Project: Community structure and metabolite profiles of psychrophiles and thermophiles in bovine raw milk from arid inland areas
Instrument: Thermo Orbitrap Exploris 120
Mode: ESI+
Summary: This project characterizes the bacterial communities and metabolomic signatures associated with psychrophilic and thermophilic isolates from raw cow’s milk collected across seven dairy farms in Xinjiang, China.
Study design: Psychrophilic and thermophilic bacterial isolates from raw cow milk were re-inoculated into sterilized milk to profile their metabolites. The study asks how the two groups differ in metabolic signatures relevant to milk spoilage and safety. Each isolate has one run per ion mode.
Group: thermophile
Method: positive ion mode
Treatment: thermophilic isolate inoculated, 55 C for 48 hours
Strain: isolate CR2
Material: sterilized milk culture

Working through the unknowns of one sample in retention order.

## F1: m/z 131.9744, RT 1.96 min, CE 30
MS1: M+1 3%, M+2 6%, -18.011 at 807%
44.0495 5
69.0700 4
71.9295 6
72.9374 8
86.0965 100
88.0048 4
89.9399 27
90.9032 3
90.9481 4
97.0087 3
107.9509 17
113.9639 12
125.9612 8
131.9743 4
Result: Probably not a sample metabolite as such: iron adduct ion, FeC2H6NO2+. (p = 0.97)

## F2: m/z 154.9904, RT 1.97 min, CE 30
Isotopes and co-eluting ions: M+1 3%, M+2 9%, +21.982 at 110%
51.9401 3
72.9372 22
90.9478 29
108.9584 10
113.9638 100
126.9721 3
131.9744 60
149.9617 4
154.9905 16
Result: Likely inorganic or metal-containing ion. (p = 0.80)

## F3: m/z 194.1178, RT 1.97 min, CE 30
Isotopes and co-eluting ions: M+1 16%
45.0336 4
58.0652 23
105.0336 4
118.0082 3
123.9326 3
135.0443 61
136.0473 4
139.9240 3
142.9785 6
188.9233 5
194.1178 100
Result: Likely formula C11H16NO2 ([M]+, ion C11H16NO2+). (p = 0.74).
Possible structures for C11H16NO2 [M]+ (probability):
  48% (4-carboxyphenyl)methyl-trimethylazanium, C[N+](C)(C)Cc1ccc(C(=O)O)cc1
  3% (3-carboxyphenyl)methyl-trimethylazanium, C[N+](C)(C)Cc1cccc(C(=O)O)c1
  49% none of these
Peaks:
  m/z 194.1178 C11H16NO2+ (precursor)
  m/z 135.0443 C8H7O2+ (loss of C3H9N)
  m/z 105.0336 C7H5O+ (loss of C4H11NO)
  m/z 58.0652 C3H8N+ (loss of C8H8O2)
  m/z 45.0336 C2H5O+ (loss of C9H11NO)

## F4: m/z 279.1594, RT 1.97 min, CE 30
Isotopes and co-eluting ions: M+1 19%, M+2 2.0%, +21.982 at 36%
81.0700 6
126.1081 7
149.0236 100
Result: Likely formula C16H22O4 ([M+H]+, ion C16H23O4+). Likely class: Benzene and substituted derivatives. (p = 0.71).
Possible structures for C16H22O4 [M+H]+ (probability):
  30% Diisobutyl phthalate, CC(C)COC(=O)c1ccccc1C(=O)OCC(C)C
  5% Dibutyl phthalate, CCCCOC(=O)c1ccccc1C(=O)OCCCC
  3% Octyl hydrogen phthalate, CCCCCCCCOC(=O)c1ccccc1C(=O)O
  62% none of these
Peaks:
  m/z 149.0236 C8H5O3+ (loss of C8H18O)
  m/z 81.0700 C6H9+ (loss of C10H14O4)

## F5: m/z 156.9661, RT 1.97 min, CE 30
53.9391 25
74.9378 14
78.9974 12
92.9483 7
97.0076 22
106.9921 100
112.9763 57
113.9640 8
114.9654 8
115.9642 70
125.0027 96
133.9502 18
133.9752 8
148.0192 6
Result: Likely inorganic or metal-containing ion. (p = 0.80)

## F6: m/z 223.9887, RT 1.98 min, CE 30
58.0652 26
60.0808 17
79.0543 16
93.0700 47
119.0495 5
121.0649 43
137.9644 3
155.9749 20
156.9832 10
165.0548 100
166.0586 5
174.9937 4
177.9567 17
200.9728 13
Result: Not annotated. The spectrum may be mixed.

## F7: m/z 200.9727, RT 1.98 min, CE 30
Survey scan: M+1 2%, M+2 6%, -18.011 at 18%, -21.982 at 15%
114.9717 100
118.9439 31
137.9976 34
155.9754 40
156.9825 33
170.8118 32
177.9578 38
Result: Likely inorganic or metal-containing ion. (p = 0.80)

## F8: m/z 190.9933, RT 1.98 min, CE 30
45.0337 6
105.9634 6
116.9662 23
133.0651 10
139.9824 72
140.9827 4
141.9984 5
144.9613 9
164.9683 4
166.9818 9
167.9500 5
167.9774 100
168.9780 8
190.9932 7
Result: Likely inorganic or metal-containing ion. (p = 0.80)

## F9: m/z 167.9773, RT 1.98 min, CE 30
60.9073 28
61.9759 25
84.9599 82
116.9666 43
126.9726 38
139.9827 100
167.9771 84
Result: Likely inorganic or metal-containing ion. (p = 0.80)

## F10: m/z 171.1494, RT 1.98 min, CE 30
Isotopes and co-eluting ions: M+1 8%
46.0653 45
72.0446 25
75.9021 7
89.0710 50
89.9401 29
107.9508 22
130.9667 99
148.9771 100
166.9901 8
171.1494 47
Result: Best ion formula, uncertain: C9H19N2O+. Much of the strong signal is not assigned to this ion.

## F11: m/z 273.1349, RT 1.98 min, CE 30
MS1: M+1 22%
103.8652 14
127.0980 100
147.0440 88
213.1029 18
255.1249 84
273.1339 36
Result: Ion formula C14H17N4O2+; adduct and structure open. Likely class: Cinnamic acids and derivatives. A better scan would help confirm this. (p = 0.98).
Peaks:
  m/z 273.1339 C14H17N4O2+ (precursor)
  m/z 255.1249 C14H15N4O+ (loss of H2O)
  m/z 213.1029 C13H13N2O+ (loss of CH4N2O)
  m/z 147.0440 C9H7O2+ (loss of C5H10N4)
  m/z 127.0980 C5H11N4+ (loss of C9H6O2)

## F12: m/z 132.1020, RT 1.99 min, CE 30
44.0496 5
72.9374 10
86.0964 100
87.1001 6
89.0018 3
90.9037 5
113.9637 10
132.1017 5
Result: Tentatively Isoleucine, CCC(C)C(N)C(=O)O or a related isomer (C6H13NO2, [M+H]+). Likely class: Carboxylic acids and derivatives. (p = 0.59) The spectrum may be mixed.
Possible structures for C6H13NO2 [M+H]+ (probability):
  59% Isoleucine, CCC(C)C(N)C(=O)O
  6% Leucine, CC(C)CC(N)C(=O)O
  35% none of these
Peaks:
  m/z 132.1017 C6H14NO2+ (precursor)
  m/z 86.0964 C5H12N+ (loss of CH2O2)
  m/z 44.0496 C2H6N+ (loss of C4H8O2)

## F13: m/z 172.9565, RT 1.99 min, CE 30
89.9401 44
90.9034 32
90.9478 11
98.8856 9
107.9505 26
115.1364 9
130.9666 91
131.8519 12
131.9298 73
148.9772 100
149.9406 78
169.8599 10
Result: Likely inorganic or metal-containing ion. (p = 0.80) The spectrum may be mixed.

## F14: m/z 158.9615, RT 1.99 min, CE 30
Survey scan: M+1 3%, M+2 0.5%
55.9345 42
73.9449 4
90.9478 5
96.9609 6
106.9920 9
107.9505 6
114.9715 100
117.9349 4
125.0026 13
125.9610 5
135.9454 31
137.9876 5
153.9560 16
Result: Likely inorganic or metal-containing ion. (p = 0.80)

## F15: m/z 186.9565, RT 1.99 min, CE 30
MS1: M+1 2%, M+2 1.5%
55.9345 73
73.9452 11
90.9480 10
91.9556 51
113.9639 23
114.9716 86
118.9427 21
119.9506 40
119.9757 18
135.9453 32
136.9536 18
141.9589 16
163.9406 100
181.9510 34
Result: Likely inorganic or metal-containing ion. (p = 0.80)

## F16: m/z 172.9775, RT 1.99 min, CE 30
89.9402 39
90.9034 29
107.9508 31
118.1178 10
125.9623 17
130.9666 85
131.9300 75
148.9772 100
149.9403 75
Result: Likely inorganic or metal-containing ion. (p = 0.80) The spectrum may be mixed.

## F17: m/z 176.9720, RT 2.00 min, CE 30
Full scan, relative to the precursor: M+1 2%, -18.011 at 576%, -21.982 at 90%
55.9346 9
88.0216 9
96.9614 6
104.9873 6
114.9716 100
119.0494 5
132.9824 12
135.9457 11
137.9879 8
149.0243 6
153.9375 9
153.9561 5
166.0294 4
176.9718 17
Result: Likely inorganic or metal-containing ion. (p = 0.80)

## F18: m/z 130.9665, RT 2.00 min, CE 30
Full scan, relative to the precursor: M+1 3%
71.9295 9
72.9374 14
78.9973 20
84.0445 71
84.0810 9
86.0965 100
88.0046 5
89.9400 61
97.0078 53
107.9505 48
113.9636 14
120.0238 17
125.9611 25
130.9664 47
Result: No confident match or formula.

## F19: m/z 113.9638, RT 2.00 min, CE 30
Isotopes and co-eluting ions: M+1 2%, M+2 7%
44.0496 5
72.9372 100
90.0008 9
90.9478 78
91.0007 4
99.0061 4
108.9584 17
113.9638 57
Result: Probably not a sample metabolite as such: iron adduct ion, FeC2H4NO+. (p = 0.97)

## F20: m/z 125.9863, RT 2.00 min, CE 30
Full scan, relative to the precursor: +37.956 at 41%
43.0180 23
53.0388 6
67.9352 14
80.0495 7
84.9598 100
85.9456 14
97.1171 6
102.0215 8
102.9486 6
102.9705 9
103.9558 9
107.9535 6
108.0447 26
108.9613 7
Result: Likely inorganic or metal-containing ion. (p = 0.80)

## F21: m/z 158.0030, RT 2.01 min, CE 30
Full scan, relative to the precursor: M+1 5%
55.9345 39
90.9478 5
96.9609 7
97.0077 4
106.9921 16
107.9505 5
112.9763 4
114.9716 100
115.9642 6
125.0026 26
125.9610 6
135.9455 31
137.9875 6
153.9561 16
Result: Likely inorganic or metal-containing ion. (p = 0.80)

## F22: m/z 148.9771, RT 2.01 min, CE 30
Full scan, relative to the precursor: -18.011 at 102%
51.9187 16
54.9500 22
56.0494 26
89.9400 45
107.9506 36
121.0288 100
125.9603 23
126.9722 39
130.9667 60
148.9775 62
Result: Probably not a sample metabolite as such: iron adduct ion, FeC3H6N2Na+. (p = 0.95)

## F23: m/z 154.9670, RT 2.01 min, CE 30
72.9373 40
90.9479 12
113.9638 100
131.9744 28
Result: Likely inorganic or metal-containing ion. (p = 0.80) The spectrum may be mixed.

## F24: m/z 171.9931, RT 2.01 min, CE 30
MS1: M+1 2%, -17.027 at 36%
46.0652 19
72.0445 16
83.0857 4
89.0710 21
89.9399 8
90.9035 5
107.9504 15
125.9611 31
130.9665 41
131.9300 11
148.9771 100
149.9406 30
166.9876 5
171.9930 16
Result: Likely inorganic or metal-containing ion. (p = 0.80)

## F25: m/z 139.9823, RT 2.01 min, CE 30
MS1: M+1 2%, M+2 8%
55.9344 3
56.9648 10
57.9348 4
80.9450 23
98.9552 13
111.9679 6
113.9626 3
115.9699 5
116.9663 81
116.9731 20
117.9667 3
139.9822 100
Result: Likely inorganic or metal-containing ion. (p = 0.80)

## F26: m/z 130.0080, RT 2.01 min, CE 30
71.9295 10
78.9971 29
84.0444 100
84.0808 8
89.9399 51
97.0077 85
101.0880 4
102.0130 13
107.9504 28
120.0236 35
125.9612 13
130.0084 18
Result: No confident match or formula. The spectrum may be mixed.

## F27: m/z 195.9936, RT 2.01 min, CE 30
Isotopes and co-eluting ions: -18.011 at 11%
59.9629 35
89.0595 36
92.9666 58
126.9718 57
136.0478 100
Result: Likely inorganic or metal-containing ion. A better scan would help confirm this. (p = 0.78)

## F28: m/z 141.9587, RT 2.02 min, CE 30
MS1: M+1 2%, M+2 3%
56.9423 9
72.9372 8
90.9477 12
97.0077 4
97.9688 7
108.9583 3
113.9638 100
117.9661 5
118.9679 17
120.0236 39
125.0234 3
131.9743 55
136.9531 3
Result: Likely inorganic or metal-containing ion. (p = 0.80)

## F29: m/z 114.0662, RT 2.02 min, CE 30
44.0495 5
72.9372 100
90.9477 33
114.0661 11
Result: Best ion formula, uncertain: C4H8N3O+. Much of the strong signal is not assigned to this ion. The spectrum may be mixed.
